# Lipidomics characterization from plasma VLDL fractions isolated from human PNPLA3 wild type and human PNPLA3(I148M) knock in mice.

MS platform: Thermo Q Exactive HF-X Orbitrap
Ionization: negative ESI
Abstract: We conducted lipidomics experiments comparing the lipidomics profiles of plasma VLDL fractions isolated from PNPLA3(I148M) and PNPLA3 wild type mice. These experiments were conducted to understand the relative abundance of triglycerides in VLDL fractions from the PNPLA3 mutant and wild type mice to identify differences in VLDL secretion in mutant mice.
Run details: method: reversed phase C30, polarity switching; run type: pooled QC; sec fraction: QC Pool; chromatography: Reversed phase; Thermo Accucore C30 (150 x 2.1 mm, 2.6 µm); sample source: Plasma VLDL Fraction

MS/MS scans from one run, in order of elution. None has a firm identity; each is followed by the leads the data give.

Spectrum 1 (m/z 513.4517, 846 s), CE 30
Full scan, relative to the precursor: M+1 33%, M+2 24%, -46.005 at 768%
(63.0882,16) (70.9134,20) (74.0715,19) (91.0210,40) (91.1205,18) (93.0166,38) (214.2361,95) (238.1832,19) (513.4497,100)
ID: Ion formula probably C31H61O5-. Another ion of the same compound would help confirm this. Some main peaks are unassigned, so the spectrum may be mixed.

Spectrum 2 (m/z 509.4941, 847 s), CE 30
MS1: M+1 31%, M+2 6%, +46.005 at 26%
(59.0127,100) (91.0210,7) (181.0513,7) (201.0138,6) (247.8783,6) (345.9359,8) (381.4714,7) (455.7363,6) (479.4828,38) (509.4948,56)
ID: Ion formula probably C33H65O3-.

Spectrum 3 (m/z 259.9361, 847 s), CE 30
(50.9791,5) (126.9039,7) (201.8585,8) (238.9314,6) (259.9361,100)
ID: Reads as inorganic or metal-containing ion. (p = 0.65)
